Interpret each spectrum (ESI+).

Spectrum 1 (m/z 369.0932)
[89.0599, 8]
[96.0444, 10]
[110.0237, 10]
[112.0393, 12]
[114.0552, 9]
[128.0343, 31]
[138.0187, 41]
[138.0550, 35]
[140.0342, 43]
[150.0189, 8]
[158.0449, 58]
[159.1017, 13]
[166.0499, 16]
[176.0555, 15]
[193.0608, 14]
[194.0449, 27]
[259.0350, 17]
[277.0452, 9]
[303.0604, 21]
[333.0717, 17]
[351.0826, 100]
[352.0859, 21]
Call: C15H17N2O9+; most likely C15H16N2O9 as [M+H]+. No structure assigned. tR 118 s.
Assigned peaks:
  351.0826 C15H15N2O8+ loss of H2O
  333.0717 C15H13N2O7+ loss of 2 H2O
  303.0604 C14H11N2O6+ loss of CH6O3
  277.0452 C12H9N2O6+ loss of C3H8O3
  259.0350 C12H7N2O5+
  194.0449 C9H8NO4+
  193.0608 C9H9N2O3+
  176.0555 C6H10NO5+
  166.0499 C8H8NO3+
  158.0449 C6H8NO4+
  150.0189 C7H4NO3+
  140.0342 C6H6NO3+
  138.0550 C7H8NO2+
  138.0187 C6H4NO3+
  128.0343 C5H6NO3+
  114.0552 C5H8NO2+
  112.0393 C5H6NO2+
  110.0237 C5H4NO2+
  96.0444 C5H6NO+
  89.0599 C4H9O2+

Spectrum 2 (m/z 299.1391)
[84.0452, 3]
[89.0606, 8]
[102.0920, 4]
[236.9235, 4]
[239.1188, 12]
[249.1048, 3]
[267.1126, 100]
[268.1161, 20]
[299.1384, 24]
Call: Best ion formula, uncertain: C12H24N2NaO3S+. Another ion of the same compound would help confirm this. tR 139 s.
Assigned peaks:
  299.1384 C12H24N2NaO3S+ precursor
  267.1126 C11H20N2NaO2S+ loss of CH4O
  239.1188 C10H20N2NaOS+ loss of C2H4O2

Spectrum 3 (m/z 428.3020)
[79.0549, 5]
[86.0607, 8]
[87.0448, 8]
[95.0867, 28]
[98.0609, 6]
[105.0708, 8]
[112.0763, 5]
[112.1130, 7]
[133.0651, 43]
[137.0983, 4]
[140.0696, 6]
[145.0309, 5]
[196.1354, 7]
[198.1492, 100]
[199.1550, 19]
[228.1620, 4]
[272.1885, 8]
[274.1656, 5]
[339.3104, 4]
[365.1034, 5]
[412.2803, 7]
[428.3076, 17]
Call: By mass alone: 112.1130 C7H14N+, 112.0763 C6H10NO+, 105.0708 C8H9+, 98.0609 C5H8NO+, 95.0867 C7H11+, 87.0448 C4H7O2+, 86.0607 C4H8NO+. tR 221 s.

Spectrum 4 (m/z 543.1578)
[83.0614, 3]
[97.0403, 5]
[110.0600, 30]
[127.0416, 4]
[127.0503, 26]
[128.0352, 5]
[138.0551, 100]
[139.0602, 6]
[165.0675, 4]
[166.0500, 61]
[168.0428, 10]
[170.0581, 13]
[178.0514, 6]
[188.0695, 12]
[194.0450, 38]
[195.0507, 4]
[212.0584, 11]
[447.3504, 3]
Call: By mass alone: 128.0352 C5H6NO3+, 127.0503 C5H7N2O2+. tR 53 s.

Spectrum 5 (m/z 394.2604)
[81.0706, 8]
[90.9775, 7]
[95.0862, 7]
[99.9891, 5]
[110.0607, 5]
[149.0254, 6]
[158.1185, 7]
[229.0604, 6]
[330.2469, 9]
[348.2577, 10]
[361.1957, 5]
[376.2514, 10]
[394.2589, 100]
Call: Ion formula C22H36NO5+; adduct and structure open. This scan alone may not settle the call. tR 222 s.

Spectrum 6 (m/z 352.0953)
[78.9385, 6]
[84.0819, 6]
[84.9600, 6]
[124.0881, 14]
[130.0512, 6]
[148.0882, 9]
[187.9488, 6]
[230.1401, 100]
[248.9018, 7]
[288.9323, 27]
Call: Ion formula C18H19KNO4+; adduct and structure open. Another ion of the same compound would help confirm this. Much of the strong signal is not assigned to this ion. tR 190 s.

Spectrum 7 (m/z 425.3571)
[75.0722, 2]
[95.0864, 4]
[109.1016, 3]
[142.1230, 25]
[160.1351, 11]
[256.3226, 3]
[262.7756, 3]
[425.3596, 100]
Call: By mass alone: 109.1016 C8H13+, 95.0864 C7H11+. tR 378 s.

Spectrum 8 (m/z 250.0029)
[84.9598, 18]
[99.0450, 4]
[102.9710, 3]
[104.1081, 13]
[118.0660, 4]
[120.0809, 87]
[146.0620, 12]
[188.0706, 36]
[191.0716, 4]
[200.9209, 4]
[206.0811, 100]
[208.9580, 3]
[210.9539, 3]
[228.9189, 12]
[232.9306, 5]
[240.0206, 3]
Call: Unknown. tR 132 s.

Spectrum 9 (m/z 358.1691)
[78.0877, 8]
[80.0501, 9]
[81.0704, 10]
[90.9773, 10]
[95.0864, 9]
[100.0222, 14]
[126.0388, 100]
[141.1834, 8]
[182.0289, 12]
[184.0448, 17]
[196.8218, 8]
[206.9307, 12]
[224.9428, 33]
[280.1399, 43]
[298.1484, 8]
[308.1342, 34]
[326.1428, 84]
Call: Precursor loses CH4O to 326.1428. By mass alone: 95.0864 C7H11+, 81.0704 C6H9+, 80.0501 C5H6N+. tR 222 s.

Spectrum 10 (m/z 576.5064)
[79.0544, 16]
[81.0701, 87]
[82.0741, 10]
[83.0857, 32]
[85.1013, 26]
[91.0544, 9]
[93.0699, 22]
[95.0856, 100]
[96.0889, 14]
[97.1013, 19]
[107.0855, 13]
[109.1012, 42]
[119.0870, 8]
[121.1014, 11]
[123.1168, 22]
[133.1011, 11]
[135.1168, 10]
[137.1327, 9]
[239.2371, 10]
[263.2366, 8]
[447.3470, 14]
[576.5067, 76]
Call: By mass alone: 137.1327 C10H17+, 135.1168 C10H15+, 133.1011 C10H13+, 123.1168 C9H15+, 121.1014 C9H13+, 109.1012 C8H13+, 107.0855 C8H11+, 97.1013 C7H13+, 95.0856 C7H11+, 93.0699 C7H9+, 91.0544 C7H7+, 85.1013 C6H13+, 83.0857 C6H11+, 81.0701 C6H9+, 79.0544 C6H7+. tR 324 s.

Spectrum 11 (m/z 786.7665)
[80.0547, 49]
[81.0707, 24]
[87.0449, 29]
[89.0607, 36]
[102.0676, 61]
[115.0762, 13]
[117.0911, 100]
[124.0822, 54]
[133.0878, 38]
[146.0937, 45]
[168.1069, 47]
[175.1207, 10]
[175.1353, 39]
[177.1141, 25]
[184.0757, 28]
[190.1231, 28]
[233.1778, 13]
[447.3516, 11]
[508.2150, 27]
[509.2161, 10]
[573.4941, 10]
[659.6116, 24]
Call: By mass alone: 115.0762 C6H11O2+, 89.0607 C4H9O2+, 87.0449 C4H7O2+, 81.0707 C6H9+. tR 394 s.

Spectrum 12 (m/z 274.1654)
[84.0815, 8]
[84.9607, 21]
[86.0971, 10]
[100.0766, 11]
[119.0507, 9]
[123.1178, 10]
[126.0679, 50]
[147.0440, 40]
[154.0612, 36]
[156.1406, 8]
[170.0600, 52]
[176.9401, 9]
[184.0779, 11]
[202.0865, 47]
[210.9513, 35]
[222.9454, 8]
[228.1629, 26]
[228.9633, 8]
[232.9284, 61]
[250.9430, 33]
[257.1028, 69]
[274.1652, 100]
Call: By mass alone: 123.1178 C9H15+, 100.0766 C5H10NO+, 86.0971 C5H12N+, 84.0815 C5H10N+. tR 114 s.

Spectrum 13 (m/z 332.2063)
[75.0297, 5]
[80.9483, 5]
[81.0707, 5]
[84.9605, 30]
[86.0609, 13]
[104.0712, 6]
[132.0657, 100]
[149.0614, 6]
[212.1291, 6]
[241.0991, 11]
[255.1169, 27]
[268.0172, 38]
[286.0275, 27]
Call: By mass alone: 132.0657 C5H10NO3+, 104.0712 C4H10NO2+, 86.0609 C4H8NO+, 81.0707 C6H9+. tR 163 s.

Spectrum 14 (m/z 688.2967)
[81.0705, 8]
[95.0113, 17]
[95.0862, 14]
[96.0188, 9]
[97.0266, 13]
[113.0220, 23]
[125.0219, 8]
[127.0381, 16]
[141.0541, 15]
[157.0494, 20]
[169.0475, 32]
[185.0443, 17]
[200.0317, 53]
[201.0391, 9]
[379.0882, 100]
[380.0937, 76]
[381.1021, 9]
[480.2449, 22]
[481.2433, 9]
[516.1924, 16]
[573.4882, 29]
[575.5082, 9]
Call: By mass alone: 96.0188 C3H2N3O+, 95.0862 C7H11+, 81.0705 C6H9+. tR 286 s.

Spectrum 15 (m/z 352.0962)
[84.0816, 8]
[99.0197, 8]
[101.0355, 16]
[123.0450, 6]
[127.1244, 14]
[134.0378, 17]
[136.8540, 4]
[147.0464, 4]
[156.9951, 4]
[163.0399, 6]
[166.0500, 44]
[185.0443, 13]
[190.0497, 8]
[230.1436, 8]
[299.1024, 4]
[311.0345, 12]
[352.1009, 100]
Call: Tentative formulas, best first: C15H18N3O5S+ (72% of fragment height). Top candidate: [M+H]+ of C15H17N3O5S. If C15H18N3O5S+: fragments: 190.0497 C10H8NO3+, 185.0443 C8H9O5+, 166.0500 C8H8NO3+, 163.0399 C9H7O3+, 156.9951 C6H5O3S+, 134.0378 C3H8N3OS+, 123.0450 C7H7O2+, 101.0355 C3H5N2O2+, 99.0197 C3H3N2O2+, 84.0816 C5H10N+. tR 63 s.

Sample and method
Source: Zea mays
Mass spectrometer: Q-Exactive
Preparation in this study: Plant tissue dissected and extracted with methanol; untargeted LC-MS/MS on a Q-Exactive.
Treatment: untreated control
Material: corn plant tissue
Extract: methanol
Project: Corn-Bacillus Interaction V
Repository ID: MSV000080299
